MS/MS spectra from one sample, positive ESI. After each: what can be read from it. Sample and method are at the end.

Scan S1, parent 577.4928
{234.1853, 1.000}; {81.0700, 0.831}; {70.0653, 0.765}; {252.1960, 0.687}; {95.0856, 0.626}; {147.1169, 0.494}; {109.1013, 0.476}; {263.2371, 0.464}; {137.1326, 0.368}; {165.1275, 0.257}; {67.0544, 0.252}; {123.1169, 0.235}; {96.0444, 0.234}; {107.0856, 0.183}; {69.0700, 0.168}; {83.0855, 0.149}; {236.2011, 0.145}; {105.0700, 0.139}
Fragments with one fitting formula: 165.1275 C11H17O+, 147.1169 C11H15+, 137.1326 C10H17+, 123.1169 C9H15+, 109.1013 C8H13+, 107.0856 C8H11+, 105.0700 C8H9+, 96.0444 C5H6NO+, 95.0856 C7H11+, 83.0855 C6H11+, 81.0700 C6H9+, 70.0653 C4H8N+, 69.0700 C5H9+, 67.0544 C5H7+. Commonly read as 70.0653 (proline immonium), though other structures fit. Candidate ion formulas, none certain: C35H65N2O4+ (score 0.29, explains 100%). RT = 9.6 min

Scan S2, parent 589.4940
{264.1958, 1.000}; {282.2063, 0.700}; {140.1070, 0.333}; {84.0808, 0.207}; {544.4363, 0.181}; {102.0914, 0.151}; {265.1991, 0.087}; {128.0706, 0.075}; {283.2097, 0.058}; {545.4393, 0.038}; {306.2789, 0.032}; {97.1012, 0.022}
Losses from the precursor: C2H7N to 544.4363. Candidate ion formulas, none certain: C36H65N2O4+ (score 0.76, explains 86%). If C36H65N2O4+: assigned ions: 544.4363 C34H58NO4+, 282.2063 C16H28NO3+, 264.1958 C16H26NO2+, 140.1070 C8H14NO+, 128.0706 C6H10NO2+, 102.0914 C5H12NO+, 84.0808 C5H10N+. RT = 9.6 min

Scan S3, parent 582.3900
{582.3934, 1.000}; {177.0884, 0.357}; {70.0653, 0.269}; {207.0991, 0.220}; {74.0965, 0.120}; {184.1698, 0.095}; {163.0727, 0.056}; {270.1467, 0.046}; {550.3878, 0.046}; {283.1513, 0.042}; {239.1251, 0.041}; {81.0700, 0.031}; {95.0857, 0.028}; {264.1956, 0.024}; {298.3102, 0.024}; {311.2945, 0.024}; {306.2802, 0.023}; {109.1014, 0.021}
Fragments with one fitting formula: 109.1014 C8H13+, 95.0857 C7H11+, 81.0700 C6H9+, 74.0965 C4H12N+, 70.0653 C4H8N+. Commonly read as 70.0653 (proline immonium), though other structures fit. RT = 9.6 min

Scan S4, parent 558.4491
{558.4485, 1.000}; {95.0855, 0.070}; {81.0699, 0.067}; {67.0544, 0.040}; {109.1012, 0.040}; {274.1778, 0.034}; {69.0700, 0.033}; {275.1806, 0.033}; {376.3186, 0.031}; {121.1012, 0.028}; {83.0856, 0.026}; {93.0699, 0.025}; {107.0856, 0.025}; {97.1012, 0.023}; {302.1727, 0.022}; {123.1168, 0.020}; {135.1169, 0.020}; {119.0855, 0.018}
Fragments with one fitting formula: 135.1169 C10H15+, 123.1168 C9H15+, 121.1012 C9H13+, 119.0855 C9H11+, 109.1012 C8H13+, 107.0856 C8H11+, 97.1012 C7H13+, 95.0855 C7H11+, 93.0699 C7H9+, 83.0856 C6H11+, 81.0699 C6H9+, 69.0700 C5H9+, 67.0544 C5H7+. Candidate ion formulas, none certain: C30H60N3O6+ (score 0.09, explains 95%). RT = 9.7 min

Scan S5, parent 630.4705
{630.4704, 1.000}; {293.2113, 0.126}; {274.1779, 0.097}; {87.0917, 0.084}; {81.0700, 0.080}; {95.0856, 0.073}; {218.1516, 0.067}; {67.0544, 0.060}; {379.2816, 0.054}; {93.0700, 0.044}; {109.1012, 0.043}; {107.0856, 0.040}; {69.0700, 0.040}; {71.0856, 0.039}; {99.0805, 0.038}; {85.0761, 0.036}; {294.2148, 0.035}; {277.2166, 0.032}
Fragments with one fitting formula: 109.1012 C8H13+, 107.0856 C8H11+, 99.0805 C6H11O+, 95.0856 C7H11+, 93.0700 C7H9+, 87.0917 C4H11N2+, 85.0761 C4H9N2+, 81.0700 C6H9+, 71.0856 C5H11+, 69.0700 C5H9+, 67.0544 C5H7+. Candidate ion formulas, none certain: C33H64N3O8+ (score 0.08, explains 100%). RT = 9.7 min

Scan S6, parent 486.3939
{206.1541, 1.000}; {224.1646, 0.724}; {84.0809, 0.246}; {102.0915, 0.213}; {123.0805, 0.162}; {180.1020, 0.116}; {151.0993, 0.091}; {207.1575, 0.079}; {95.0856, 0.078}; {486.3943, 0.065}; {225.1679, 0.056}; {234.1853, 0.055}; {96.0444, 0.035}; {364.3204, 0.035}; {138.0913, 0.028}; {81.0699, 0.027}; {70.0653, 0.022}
Best ion formula, uncertain: C31H52NO3+. Another ion of the same compound would help confirm this. (p = 0.86). RT = 9.7 min.
Fragment ions: 486.3943 C31H52NO3+ (precursor); 234.1853 C15H24NO+; 224.1646 C13H22NO2+; 206.1541 C13H20NO+; 180.1020 C10H14NO2+; 123.0805 C8H11O+; 102.0915 C5H12NO+; 95.0856 C7H11+; 84.0809 C5H10N+

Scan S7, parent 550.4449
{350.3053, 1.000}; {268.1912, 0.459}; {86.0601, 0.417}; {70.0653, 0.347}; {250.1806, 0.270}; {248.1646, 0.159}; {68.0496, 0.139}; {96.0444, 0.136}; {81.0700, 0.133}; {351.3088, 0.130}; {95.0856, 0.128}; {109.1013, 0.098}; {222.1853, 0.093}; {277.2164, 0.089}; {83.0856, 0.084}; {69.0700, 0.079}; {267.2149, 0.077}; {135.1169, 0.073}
Fragments with one fitting formula: 135.1169 C10H15+, 109.1013 C8H13+, 96.0444 C5H6NO+, 95.0856 C7H11+, 86.0601 C4H8NO+, 83.0856 C6H11+, 81.0700 C6H9+, 70.0653 C4H8N+, 69.0700 C5H9+, 68.0496 C4H6N+. Commonly read as 70.0653 (proline immonium), though other structures fit. RT = 9.7 min

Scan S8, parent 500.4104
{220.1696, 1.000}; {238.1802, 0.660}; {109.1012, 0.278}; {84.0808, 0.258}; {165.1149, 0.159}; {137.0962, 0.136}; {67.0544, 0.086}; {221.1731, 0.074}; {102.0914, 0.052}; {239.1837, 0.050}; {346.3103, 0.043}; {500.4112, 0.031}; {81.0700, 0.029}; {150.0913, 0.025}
Candidate ion formulas, none certain: C32H54NO3+ (score 0.89, explains 90%). If C32H54NO3+: fragments: 346.3103 C23H40NO+, 238.1802 C14H24NO2+, 220.1696 C14H22NO+, 137.0962 C9H13O+, 109.1012 C8H13+, 67.0544 C5H7+. RT = 9.7 min

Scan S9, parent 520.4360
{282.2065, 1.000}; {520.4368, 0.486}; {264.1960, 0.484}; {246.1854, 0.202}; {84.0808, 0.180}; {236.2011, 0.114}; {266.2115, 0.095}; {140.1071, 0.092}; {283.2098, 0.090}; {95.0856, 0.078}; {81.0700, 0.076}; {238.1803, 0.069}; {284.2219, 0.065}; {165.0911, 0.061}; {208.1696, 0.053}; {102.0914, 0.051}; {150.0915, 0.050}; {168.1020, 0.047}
Candidate ion formulas, none certain: C32H58NO4+ (score 0.84, explains 89%). If C32H58NO4+: fragments: 284.2219 C16H30NO3+, 282.2065 C16H28NO3+, 266.2115 C16H28NO2+, 264.1960 C16H26NO2+, 246.1854 C16H24NO+, 238.1803 C14H24NO2+, 236.2011 C15H26NO+, 208.1696 C13H22NO+, 168.1020 C9H14NO2+, 165.0911 C10H13O2+, 150.0915 C9H12NO+, 95.0856 C7H11+, 81.0700 C6H9+. RT = 9.7 min

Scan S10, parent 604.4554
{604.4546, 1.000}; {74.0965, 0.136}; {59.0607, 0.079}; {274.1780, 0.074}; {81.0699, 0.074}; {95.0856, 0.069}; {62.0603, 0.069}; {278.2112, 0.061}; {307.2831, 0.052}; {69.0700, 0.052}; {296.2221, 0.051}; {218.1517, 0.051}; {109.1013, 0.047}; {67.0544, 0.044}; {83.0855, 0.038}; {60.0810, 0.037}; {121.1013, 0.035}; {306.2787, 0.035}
Best ion formula, uncertain: C34H63NNaO6+. Another ion of the same compound would help confirm this. (p = 0.72). RT = 9.7 min.
Fragment ions: 604.4546 C34H63NNaO6+ (precursor); 306.2787 C20H36NO+; 296.2221 C17H30NO3+; 278.2112 C17H28NO2+; 274.1780 C15H25NNaO2+; 218.1517 C12H21NNaO+; 121.1013 C9H13+; 109.1013 C8H13+; 95.0856 C7H11+; 83.0855 C6H11+; 81.0699 C6H9+; 74.0965 C4H12N+; 69.0700 C5H9+; 67.0544 C5H7+; 62.0603 C2H8NO+; 60.0810 C3H10N+

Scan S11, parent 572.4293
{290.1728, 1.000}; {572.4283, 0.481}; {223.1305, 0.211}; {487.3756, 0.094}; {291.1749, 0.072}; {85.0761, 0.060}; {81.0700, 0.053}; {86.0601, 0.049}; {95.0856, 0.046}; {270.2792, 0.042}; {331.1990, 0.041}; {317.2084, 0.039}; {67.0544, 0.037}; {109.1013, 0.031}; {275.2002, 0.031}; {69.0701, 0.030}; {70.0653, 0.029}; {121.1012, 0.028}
Fragments with one fitting formula: 85.0761 C4H9N2+, 81.0700 C6H9+. RT = 9.8 min

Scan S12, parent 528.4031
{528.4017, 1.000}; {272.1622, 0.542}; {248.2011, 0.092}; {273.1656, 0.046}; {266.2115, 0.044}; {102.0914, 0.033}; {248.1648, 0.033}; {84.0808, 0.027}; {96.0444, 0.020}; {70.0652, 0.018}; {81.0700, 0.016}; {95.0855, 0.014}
Fragments with one fitting formula: 102.0914 C5H12NO+, 84.0808 C5H10N+. Candidate ion formulas, none certain: C26H59NO7P+ (score 0.48, explains 91%). RT = 9.8 min

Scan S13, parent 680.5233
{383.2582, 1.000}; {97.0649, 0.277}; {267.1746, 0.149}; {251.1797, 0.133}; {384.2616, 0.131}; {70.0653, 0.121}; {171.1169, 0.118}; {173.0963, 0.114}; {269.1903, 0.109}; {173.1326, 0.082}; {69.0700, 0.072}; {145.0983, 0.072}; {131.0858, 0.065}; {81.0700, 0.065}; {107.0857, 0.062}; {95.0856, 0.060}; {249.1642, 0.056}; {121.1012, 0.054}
Fragments with one fitting formula: 173.1326 C13H17+, 171.1169 C13H15+, 131.0858 C10H11+, 121.1012 C9H13+, 107.0857 C8H11+, 97.0649 C6H9O+, 95.0856 C7H11+, 81.0700 C6H9+, 70.0653 C4H8N+, 69.0700 C5H9+. Candidate ion formulas, none certain: C43H70NO5+ (score 0.18, explains 91%). RT = 9.9 min

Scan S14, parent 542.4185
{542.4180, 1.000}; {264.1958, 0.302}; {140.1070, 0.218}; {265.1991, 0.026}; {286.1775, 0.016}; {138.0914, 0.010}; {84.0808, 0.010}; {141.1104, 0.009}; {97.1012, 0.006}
Candidate ion formulas, none certain: C27H61NO7P+ (score 0.89, explains 85%). If C27H61NO7P+: peaks explained: 286.1775 C11H29NO5P+, 264.1958 C16H26NO2+, 140.1070 C8H14NO+. RT = 9.9 min

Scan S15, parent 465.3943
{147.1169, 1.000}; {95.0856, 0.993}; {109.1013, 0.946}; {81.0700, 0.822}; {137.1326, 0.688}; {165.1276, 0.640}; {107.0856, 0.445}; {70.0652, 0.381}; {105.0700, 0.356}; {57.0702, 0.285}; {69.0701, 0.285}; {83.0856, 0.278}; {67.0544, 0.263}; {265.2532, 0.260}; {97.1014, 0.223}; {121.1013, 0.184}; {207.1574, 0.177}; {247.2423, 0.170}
Fragments with one fitting formula: 165.1276 C11H17O+, 147.1169 C11H15+, 137.1326 C10H17+, 121.1013 C9H13+, 109.1013 C8H13+, 107.0856 C8H11+, 105.0700 C8H9+, 97.1014 C7H13+, 95.0856 C7H11+, 83.0856 C6H11+, 81.0700 C6H9+, 70.0652 C4H8N+, 69.0701 C5H9+, 67.0544 C5H7+, 57.0702 C4H9+. Commonly read as 70.0652 (proline immonium), though other structures fit. RT = 9.9 min

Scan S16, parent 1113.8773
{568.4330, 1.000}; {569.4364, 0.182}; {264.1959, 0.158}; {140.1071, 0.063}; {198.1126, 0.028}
The ion is C68H118N2NaO8+. Another ion of the same compound would help confirm this. Some main peaks are unassigned, so the spectrum may be mixed. RT = 10.0 min

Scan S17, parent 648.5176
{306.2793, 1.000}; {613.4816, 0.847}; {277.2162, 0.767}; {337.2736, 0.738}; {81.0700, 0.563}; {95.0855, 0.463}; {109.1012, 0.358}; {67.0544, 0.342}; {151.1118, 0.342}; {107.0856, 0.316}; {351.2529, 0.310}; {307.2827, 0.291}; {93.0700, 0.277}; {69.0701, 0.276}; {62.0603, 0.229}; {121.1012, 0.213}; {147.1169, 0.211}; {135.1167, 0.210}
Best ion formula, uncertain: C39H70NO6+. (p = 0.85). RT = 10.0 min.
Fragment ions: 613.4816 C39H65O5+ loss of H2O + NH3; 351.2529 C21H35O4+; 337.2736 C21H37O3+; 306.2793 C20H36NO+; 277.2162 C18H29O2+; 151.1118 C10H15O+; 147.1169 C11H15+; 135.1167 C10H15+; 121.1012 C9H13+; 109.1012 C8H13+; 107.0856 C8H11+; 95.0855 C7H11+; 93.0700 C7H9+; 81.0700 C6H9+; 69.0701 C5H9+; 67.0544 C5H7+

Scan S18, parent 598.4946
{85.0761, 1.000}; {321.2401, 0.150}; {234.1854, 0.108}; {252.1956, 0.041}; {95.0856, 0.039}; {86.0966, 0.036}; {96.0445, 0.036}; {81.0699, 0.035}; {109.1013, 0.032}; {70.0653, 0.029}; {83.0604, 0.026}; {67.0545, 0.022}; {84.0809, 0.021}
Fragments with one fitting formula: 85.0761 C4H9N2+. Candidate ion formulas, none certain: C37H64N3O3+ (score 0.10, explains 88%). RT = 10.0 min

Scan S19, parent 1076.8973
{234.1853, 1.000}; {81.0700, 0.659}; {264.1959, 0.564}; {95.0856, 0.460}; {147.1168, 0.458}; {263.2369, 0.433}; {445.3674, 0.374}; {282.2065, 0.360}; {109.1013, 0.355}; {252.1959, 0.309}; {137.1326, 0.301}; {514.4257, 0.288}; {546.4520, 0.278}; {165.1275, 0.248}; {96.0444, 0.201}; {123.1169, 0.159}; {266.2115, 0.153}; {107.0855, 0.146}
Fragments with one fitting formula: 165.1275 C11H17O+, 147.1168 C11H15+, 137.1326 C10H17+, 123.1169 C9H15+, 109.1013 C8H13+, 107.0855 C8H11+, 96.0444 C5H6NO+, 95.0856 C7H11+, 81.0700 C6H9+. RT = 10.0 min

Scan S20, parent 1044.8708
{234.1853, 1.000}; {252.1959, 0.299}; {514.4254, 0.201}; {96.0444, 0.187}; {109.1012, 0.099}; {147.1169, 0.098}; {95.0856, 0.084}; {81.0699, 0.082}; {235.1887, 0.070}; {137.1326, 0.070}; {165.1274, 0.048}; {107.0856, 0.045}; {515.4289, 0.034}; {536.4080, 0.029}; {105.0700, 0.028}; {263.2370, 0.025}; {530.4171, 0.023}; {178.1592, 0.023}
Fragments with one fitting formula: 147.1169 C11H15+, 137.1326 C10H17+, 109.1012 C8H13+, 96.0444 C5H6NO+, 95.0856 C7H11+, 81.0699 C6H9+. RT = 10.0 min

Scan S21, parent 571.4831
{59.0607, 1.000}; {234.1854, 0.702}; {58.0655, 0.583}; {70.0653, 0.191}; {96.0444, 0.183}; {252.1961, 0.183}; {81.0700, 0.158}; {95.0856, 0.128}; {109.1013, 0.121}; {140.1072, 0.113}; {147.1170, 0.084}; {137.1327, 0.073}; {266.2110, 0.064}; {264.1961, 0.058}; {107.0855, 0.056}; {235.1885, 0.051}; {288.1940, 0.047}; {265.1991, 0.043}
Candidate ion formulas, none certain: C36H63N2O3+ (score 0.68, explains 89%). If right, neutral C36H62N2O3, [M+H]+. If C36H63N2O3+: fragment formulas: 266.2110 C16H28NO2+, 264.1961 C16H26NO2+, 252.1961 C15H26NO2+, 234.1854 C15H24NO+, 147.1170 C11H15+, 140.1072 C8H14NO+, 137.1327 C10H17+, 109.1013 C8H13+, 107.0855 C8H11+, 96.0444 C5H6NO+, 95.0856 C7H11+, 81.0700 C6H9+, 70.0653 C4H8N+, 59.0607 C2H7N2+, 58.0655 C3H8N+. RT = 10.0 min

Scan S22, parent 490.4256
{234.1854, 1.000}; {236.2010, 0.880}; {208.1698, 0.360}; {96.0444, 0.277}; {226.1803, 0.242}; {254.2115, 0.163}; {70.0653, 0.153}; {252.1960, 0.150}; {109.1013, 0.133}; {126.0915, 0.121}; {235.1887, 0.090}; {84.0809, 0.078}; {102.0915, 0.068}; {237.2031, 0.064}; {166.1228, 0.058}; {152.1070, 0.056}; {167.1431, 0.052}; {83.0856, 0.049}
Best ion formula, uncertain: C31H56NO3+. (p = 0.83). RT = 10.2 min.
Fragment ions: 254.2115 C15H28NO2+; 252.1960 C15H26NO2+; 236.2010 C15H26NO+; 234.1854 C15H24NO+; 226.1803 C13H24NO2+; 208.1698 C13H22NO+; 167.1431 C11H19O+; 166.1228 C10H16NO+; 152.1070 C9H14NO+; 126.0915 C7H12NO+; 109.1013 C8H13+; 102.0915 C5H12NO+; 96.0444 C5H6NO+; 84.0809 C5H10N+; 83.0856 C6H11+; 70.0653 C4H8N+

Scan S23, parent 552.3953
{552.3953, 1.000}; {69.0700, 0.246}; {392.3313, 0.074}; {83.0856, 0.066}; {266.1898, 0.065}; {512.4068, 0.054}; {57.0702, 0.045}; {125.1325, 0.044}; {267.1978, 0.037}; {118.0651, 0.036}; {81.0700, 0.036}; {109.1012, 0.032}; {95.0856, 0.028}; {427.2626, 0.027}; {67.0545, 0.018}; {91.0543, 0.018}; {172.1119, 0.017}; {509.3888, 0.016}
Best ion formula, uncertain: C37H50N3O+. (p = 0.57). RT = 10.3 min.
Fragment ions: 552.3953 C37H50N3O+ (precursor); 509.3888 C36H49N2+ loss of HNCO; 427.2626 C28H33N3O+•; 392.3313 C28H42N+; 267.1978 C19H25N+•; 266.1898 C19H24N+; 172.1119 C12H14N+; 125.1325 C9H17+; 118.0651 C8H8N+; 109.1012 C8H13+; 95.0856 C7H11+; 91.0543 C7H7+; 83.0856 C6H11+; 81.0700 C6H9+; 69.0700 C5H9+; 67.0545 C5H7+; 57.0702 C4H9+

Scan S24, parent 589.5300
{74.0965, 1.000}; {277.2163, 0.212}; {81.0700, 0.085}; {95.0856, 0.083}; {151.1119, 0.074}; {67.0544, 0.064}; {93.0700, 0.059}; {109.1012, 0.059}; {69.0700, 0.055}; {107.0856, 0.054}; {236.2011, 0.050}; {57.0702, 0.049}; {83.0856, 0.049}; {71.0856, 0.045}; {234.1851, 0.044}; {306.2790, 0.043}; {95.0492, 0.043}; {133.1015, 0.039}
Best ion formula, uncertain: C37H69N2O3+. Another ion of the same compound would help confirm this. (p = 0.75). RT = 10.3 min.
Fragment ions: 306.2790 C20H36NO+; 277.2163 C18H29O2+; 236.2011 C15H26NO+; 234.1851 C15H24NO+; 151.1119 C10H15O+; 109.1012 C8H13+; 107.0856 C8H11+; 95.0856 C7H11+; 95.0492 C6H7O+; 93.0700 C7H9+; 83.0856 C6H11+; 81.0700 C6H9+; 74.0965 C4H12N+; 71.0856 C5H11+; 69.0700 C5H9+; 67.0544 C5H7+; 57.0702 C4H9+

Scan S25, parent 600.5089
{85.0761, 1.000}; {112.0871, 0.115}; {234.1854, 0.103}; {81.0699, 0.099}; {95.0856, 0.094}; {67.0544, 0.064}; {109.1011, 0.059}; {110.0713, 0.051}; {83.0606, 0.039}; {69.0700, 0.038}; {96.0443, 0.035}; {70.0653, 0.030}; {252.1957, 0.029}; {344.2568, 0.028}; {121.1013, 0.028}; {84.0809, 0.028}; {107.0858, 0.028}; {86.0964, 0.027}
Fragments with one fitting formula: 112.0871 C5H10N3+, 110.0713 C5H8N3+, 109.1011 C8H13+, 95.0856 C7H11+, 85.0761 C4H9N2+, 81.0699 C6H9+, 67.0544 C5H7+. RT = 10.4 min

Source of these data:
Study organism: Alternaria
MS platform: Q Exactive
Sample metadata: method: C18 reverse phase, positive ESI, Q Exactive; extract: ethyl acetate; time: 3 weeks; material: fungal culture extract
Study: Chemical and Genetic Fungal Diversity
Keywords: LCMS, ALTERNARIA
